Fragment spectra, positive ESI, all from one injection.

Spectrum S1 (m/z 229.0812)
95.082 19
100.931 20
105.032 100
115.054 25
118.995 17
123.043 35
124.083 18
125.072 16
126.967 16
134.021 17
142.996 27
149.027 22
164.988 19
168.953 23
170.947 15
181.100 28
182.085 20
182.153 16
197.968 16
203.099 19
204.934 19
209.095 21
Small ions: 142.996 C5H3O5+, 125.072 C6H9N2O+. Formula: undetermined. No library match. Retention time: 8.5 min.

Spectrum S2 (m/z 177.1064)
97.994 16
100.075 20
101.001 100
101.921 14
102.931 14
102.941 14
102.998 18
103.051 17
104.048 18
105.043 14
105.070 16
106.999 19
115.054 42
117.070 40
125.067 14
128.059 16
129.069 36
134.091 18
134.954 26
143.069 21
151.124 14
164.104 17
Formula: undetermined. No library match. Retention time: 8.6 min.

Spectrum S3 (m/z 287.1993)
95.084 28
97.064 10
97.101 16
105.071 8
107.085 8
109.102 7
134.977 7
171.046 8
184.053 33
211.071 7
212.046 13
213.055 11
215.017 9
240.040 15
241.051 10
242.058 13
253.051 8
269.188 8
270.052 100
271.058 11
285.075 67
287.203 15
Small ions: 109.102 C8H13+, 97.101 C7H13+. Formula: undetermined. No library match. Retention time: 8.7 min.

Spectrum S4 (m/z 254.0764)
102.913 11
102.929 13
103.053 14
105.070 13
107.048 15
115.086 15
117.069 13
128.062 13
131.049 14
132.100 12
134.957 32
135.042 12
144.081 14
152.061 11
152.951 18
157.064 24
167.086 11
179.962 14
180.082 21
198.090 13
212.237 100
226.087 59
Ion formula probably C15H12NO3+. This scan alone may not settle the call. Retention time: 8.6 min.

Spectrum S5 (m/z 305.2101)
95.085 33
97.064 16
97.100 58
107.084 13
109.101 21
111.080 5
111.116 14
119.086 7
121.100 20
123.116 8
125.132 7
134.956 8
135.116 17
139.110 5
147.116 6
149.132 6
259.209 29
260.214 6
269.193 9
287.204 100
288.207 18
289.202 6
Small ions: 149.132 C11H17+, 125.132 C9H17+, 111.116 C8H15+, 97.100 C7H13+. Candidate ion formulas, none certain: C16H33O3S+ 0.30. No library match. Retention time: 8.7 min.

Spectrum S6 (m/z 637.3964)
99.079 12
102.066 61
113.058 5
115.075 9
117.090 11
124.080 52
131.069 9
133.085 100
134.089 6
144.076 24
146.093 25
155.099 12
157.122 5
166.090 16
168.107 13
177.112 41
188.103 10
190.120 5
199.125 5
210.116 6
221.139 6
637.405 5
[M+Na]+ of C33H54N6O5; a weak lead is GameXPeptide F, CC(C)CC1NC(=O)C(Cc2ccc(N)cc2)NC(=O)C(CC(C)C)NC(=O)C(CC(C)C)NC(=O)C(CC(C)C)NC1=O or something close to it. Another ion of the same compound would help confirm this. Estimated probability 0.58. Retention time: 8.6 min.
Peak assignments: 637.405 C33H54N6NaO5+ (precursor); 210.116 C5H16N5O4+; 157.122 C9H17O2+; 131.069 C6H11O3+; 117.090 C6H13O2+; 115.075 C6H11O2+; 102.066 C3H8N3O+; 99.079 C6H11O+

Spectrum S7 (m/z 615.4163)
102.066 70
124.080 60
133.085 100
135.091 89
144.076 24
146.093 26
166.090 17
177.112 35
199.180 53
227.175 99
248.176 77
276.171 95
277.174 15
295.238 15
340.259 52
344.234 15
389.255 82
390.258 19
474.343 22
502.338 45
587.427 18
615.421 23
[M+H]+ of C33H54N6O5; a weak lead is GameXPeptide F, CC(C)CC1NC(=O)C(Cc2ccc(N)cc2)NC(=O)C(CC(C)C)NC(=O)C(CC(C)C)NC(=O)C(CC(C)C)NC1=O or something close to it. Likely class: Carboxylic acids and derivatives. Estimated probability 0.70. Retention time: 8.5 min.
Candidates for C33H54N6O5 [M+H]+, with the chance of each: GameXPeptide F, CC(C)CC1NC(=O)C(Cc2ccc(N)cc2)NC(=O)C(CC(C)C)NC(=O)C(CC(C)C)NC(=O)C(CC(C)C)NC1=O, p=0.70; something else, p=0.30
Peak assignments: 615.421 C33H55N6O5+ (precursor); 587.427 C32H55N6O4+ (loss of CO); 389.255 C21H33N4O3+; 344.234 C20H30N3O2+; 248.176 C14H22N3O+; 227.175 C12H23N2O2+; 199.180 C11H23N2O+; 144.076 C5H10N3O2+; 135.091 C8H11N2+; 102.066 C3H8N3O+

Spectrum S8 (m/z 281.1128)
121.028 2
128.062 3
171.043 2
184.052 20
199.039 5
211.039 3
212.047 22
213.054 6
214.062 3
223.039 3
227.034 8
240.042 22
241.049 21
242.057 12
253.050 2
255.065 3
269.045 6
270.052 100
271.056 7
Reads as metal adduct ion. Estimated probability 0.71. Retention time: 8.5 min.

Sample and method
Species: Photorhabdus or Xenorhabdus
MS platform: impact
Preparation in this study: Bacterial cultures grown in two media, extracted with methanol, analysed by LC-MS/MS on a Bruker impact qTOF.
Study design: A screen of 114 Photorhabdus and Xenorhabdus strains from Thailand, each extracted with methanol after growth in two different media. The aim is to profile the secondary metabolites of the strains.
Extract: methanol
Material: bacterial culture extract
Method: Bruker impact qTOF LC-MS/MS
Project: PhotoXeno Thai screen
